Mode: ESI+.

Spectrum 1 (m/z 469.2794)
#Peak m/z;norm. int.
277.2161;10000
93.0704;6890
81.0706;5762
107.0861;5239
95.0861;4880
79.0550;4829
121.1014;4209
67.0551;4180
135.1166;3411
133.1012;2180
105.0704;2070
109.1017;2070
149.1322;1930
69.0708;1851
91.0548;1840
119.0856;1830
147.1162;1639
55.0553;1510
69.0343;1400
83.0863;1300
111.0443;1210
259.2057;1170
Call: Ion formula probably C25H41O8+. (p = 0.81). Energy setting: 27.5.
Assigned peaks: 67.0551 C5H7+; 69.0343 C4H5O+; 69.0708 C5H9+; 79.0550 C6H7+; 81.0706 C6H9+; 83.0863 C6H11+; 91.0548 C7H7+; 93.0704 C7H9+; 95.0861 C7H11+; 105.0704 C8H9+; 107.0861 C8H11+; 109.1017 C8H13+; 111.0443 C6H7O2+; 119.0856 C9H11+; 121.1014 C9H13+; 133.1012 C10H13+; 135.1166 C10H15+; 147.1162 C11H15+; 149.1322 C11H17+; 259.2057 C18H27O+; 277.2161 C18H29O2+

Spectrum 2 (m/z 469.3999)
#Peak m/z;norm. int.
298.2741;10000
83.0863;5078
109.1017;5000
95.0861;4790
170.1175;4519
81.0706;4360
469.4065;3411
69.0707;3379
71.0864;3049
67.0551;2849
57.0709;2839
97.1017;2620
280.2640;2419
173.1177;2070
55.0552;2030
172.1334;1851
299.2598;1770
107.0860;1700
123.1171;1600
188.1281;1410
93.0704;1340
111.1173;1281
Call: Candidate ion formulas, none certain: C27H53N2O4+ (72% of fragment height). The first would be C27H52N2O4 as [M+H]+. If C27H53N2O4+: fragment formulas: 298.2741 C18H36NO2+, 280.2640 C18H34NO+, 188.1281 C9H18NO3+, 173.1177 C9H17O3+, 172.1334 C9H18NO2+, 170.1175 C9H16NO2+, 123.1171 C9H15+, 111.1173 C8H15+, 109.1017 C8H13+, 107.0860 C8H11+, 97.1017 C7H13+, 95.0861 C7H11+, 93.0704 C7H9+, 83.0863 C6H11+, 81.0706 C6H9+, 71.0864 C5H11+, 69.0707 C5H9+, 67.0551 C5H7+, 57.0709 C4H9+, 55.0552 C4H7+. Energy setting: 27.5.

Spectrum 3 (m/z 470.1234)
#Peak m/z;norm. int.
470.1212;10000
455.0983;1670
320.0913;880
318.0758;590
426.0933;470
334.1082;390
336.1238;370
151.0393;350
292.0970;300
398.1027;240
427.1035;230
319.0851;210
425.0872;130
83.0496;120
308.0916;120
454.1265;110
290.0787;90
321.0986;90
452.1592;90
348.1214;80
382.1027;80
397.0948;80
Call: Composition C27H20NO7+; not identified further. (p = 0.93). Energy setting: 27.5.
Assigned peaks: 83.0496 C5H7O+; 151.0393 C8H7O3+; 292.0970 C18H14NO3+; 308.0916 C18H14NO4+; 318.0758 C19H12NO4+; 319.0851 C19H13NO4+•; 320.0913 C19H14NO4+; 334.1082 C20H16NO4+; 398.1027 C24H16NO5+; 470.1212 C27H20NO7+ precursor

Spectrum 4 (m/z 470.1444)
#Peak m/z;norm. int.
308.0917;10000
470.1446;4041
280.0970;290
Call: Ion formula probably C24H24NO9+. (p = 0.57). Energy setting: 27.5.
Assigned peaks: 308.0917 C18H14NO4+; 470.1446 C24H24NO9+ precursor

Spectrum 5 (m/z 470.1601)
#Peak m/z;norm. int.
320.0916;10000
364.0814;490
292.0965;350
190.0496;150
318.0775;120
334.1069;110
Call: Ion formula probably C28H24NO6+. (p = 0.57). Energy setting: 27.5.
Assigned peaks: 320.0916 C19H14NO4+; 364.0814 C20H14NO6+

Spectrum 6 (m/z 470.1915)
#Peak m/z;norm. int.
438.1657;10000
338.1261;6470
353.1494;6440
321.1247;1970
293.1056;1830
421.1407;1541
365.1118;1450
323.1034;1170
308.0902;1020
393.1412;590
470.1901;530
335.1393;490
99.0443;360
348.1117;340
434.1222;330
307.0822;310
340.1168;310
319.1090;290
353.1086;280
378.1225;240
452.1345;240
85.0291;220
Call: Likely formula C24H27N3O7 ([M+H]+, ion C24H28N3O7+). (p = 0.83). Energy setting: 27.5.
Assigned peaks: 293.1056 C18H15NO3+•; 308.0902 C15H16O7+•; 321.1247 C19H17N2O3+; 323.1034 C18H15N2O4+; 335.1393 C20H19N2O3+; 338.1261 C19H18N2O4+•; 353.1494 C20H21N2O4+; 421.1407 C23H21N2O6+; 438.1657 C23H24N3O6+; 470.1901 C24H28N3O7+ precursor

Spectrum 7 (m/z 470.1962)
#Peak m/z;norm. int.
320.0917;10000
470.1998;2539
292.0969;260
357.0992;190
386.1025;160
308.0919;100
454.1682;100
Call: Ion formula probably C29H28NO5+. (p = 0.63). Energy setting: 27.5.
Assigned peaks: 320.0917 C19H14NO4+; 470.1998 C29H28NO5+ precursor
Possible structures for C29H27NO5 [M+H]+ (probability): CCCCOc1ccc(C2c3c(oc4ccc(C)cc4c3=O)C(=O)N2c2ccc(OC)cc2)cc1 (0.07); CCCCOc1ccc(C2c3c(oc4ccc(C)cc4c3=O)C(=O)N2c2cccc(OC)c2)cc1 (0.04); something else (0.89)

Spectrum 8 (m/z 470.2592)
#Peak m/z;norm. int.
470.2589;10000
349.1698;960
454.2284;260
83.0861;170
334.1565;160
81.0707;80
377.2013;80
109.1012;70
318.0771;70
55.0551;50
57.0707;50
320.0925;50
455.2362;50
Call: [M]+ of C33H32N3; best candidate, uncertain: victoria blue B, CN(C)c1ccc(C(=C2C=CC(=[N+](C)C)C=C2)c2ccc(Nc3ccccc3)c3ccccc23)cc1. (p = 0.54). Energy setting: 27.5.
Assigned peaks: 55.0551 C4H7+; 57.0707 C4H9+; 81.0707 C6H9+; 83.0861 C6H11+; 109.1012 C8H13+; 349.1698 C25H21N2+; 377.2013 C27H25N2+; 454.2284 C32H28N3+; 470.2589 C33H32N3+ precursor
Possible structures for C33H32N3 [M]+ (probability): victoria blue B, CN(C)c1ccc(C(=C2C=CC(=[N+](C)C)C=C2)c2ccc(Nc3ccccc3)c3ccccc23)cc1 (0.54); something else (0.46)

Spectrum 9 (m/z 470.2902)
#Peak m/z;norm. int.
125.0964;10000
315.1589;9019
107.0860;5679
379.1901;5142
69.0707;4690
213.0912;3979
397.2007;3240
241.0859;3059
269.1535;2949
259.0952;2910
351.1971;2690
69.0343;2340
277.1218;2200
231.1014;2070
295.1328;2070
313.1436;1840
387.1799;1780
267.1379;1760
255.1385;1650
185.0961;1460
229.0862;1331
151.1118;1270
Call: Ion formula probably C28H40NO5+. (p = 0.84). Energy setting: 27.5.
Assigned peaks: 69.0343 C4H5O+; 69.0707 C5H9+; 107.0860 C8H11+; 125.0964 C8H13O+; 151.1118 C10H15O+; 185.0961 C13H13O+; 213.0912 C14H13O2+; 229.0862 C14H13O3+; 231.1014 C14H15O3+; 241.0859 C15H13O3+; 255.1385 C17H19O2+; 267.1379 C18H19O2+; 269.1535 C18H21O2+; 295.1328 C19H19O3+; 313.1436 C19H21O4+; 315.1589 C19H23O4+; 351.1971 C23H27O3+; 397.2007 C24H29O5+

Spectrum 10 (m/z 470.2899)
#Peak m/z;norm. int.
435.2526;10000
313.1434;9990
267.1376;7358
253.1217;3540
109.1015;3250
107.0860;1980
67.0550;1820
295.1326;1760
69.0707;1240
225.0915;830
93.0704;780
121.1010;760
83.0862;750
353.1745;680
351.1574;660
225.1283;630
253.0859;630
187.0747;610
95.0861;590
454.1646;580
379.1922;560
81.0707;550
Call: Likely formula C28H36O5 ([M+NH4]+, ion C28H40NO5+). (p = 0.86). Energy setting: 27.5.
Assigned peaks: 67.0550 C5H7+; 69.0707 C5H9+; 81.0707 C6H9+; 83.0862 C6H11+; 93.0704 C7H9+; 95.0861 C7H11+; 107.0860 C8H11+; 109.1015 C8H13+; 121.1010 C9H13+; 187.0747 C12H11O2+; 225.0915 C15H13O2+; 225.1283 C16H17O+; 253.0859 C16H13O3+; 253.1217 C17H17O2+; 267.1376 C18H19O2+; 295.1326 C19H19O3+; 313.1434 C19H21O4+; 353.1745 C22H25O4+; 435.2526 C28H35O4+
Possible structures for C28H36O5 [M+NH4]+ (probability): CCCc1c(O)cc(C=Cc2cc3c(c(OC)c2)OC2(C)CCC(O)C(C)(C)C2C3)cc1O (0.18); C=CC1(C)CC(O)C2(C)C(C)CCC3(CC(=Cc4cccc(C(=O)O)c4)C(=O)C32)C(C)C1O (0.06); CC1C(O)C2(OC1(C)C)OC13CCC(C2C)C1(C)C=CC1=C3C=CC(=O)C1(C)CC1CC1=O (0.04); something else (0.72)

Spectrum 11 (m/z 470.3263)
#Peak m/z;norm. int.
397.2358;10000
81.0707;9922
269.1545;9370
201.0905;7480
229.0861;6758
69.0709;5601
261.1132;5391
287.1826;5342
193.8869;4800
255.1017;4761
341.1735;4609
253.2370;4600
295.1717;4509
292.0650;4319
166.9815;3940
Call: Ion formula probably C29H44NO4+. (p = 0.72). Energy setting: 27.5.
Assigned peaks: 69.0709 C5H9+; 81.0707 C6H9+; 201.0905 C13H13O2+; 229.0861 C14H13O3+; 255.1017 C16H15O3+; 261.1132 C15H17O4+; 269.1545 C18H21O2+

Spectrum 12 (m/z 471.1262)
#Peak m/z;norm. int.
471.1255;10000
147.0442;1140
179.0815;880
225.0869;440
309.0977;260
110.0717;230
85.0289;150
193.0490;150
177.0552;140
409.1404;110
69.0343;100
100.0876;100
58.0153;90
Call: Ion formula probably C22H24NaO10+. (p = 0.73). Energy setting: 27.5.
Assigned peaks: 69.0343 C4H5O+; 85.0289 C4H5O2+; 147.0442 C9H7O2+; 177.0552 C10H9O3+; 193.0490 C10H9O4+; 309.0977 C15H17O7+; 471.1255 C22H24NaO10+ precursor

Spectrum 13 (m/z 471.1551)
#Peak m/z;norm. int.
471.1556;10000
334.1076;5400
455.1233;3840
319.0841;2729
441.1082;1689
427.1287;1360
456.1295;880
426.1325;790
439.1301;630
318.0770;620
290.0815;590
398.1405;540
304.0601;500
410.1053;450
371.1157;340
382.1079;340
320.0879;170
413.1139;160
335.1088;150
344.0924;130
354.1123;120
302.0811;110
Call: [M]+ of C27H23N2O6; a weak lead is COc1ccc2c(Cc3ccc([N+](=O)[O-])cc3)c3[n+](cc2c1OC)CCc1cc2c(cc1-3)OCO2 or something close to it. (p = 0.50). Energy setting: 27.5.
Assigned peaks: 290.0815 C18H12NO3+; 304.0601 C18H10NO4+; 318.0770 C19H12NO4+; 319.0841 C19H13NO4+•; 334.1076 C20H16NO4+; 382.1079 C24H16NO4+; 398.1405 C25H20NO4+; 426.1325 C26H20NO5+; 427.1287 C25H19N2O5+; 439.1301 C26H19N2O5+; 441.1082 C25H17N2O6+; 455.1233 C26H19N2O6+; 471.1556 C27H23N2O6+ precursor
Possible structures for C27H23N2O6 [M]+ (probability): COc1ccc2c(Cc3ccc([N+](=O)[O-])cc3)c3[n+](cc2c1OC)CCc1cc2c(cc1-3)OCO2 (0.17); something else (0.83)

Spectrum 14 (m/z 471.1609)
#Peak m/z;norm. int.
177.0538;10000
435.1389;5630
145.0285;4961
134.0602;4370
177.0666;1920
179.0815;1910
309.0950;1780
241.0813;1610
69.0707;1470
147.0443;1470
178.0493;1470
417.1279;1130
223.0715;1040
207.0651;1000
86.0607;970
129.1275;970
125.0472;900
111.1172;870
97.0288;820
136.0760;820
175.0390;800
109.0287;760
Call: Likely formula C20H26N2O11 ([M+H]+, ion C20H27N2O11+). (p = 0.88). Energy setting: 27.5.
Assigned peaks: 69.0707 C5H9+; 86.0607 C4H8NO+; 97.0288 C5H5O2+; 109.0287 C6H5O2+; 111.1172 C8H15+; 129.1275 C8H17O+; 134.0602 C8H8NO+; 136.0760 C8H10NO+; 145.0285 C9H5O2+; 147.0443 C9H7O2+; 175.0390 C10H7O3+; 177.0538 C10H9O3+; 177.0666 C9H9N2O2+; 178.0493 C9H8NO3+; 179.0815 C9H11N2O2+; 207.0651 C11H11O4+; 223.0715 C10H11N2O4+; 241.0813 C10H13N2O5+; 417.1279 C20H21N2O8+; 435.1389 C20H23N2O9+

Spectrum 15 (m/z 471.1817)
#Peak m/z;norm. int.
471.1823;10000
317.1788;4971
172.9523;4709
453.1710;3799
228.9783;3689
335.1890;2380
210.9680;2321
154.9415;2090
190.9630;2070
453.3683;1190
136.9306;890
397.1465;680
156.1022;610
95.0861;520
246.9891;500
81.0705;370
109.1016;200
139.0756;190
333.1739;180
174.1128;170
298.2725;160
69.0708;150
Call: Reads as iron adduct ion (FeC17H39N2O7S+). (p = 0.50). Energy setting: 27.5.

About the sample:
Organism listed for the study: Coptis chinensis
Acquired on: Q Exactive
Title: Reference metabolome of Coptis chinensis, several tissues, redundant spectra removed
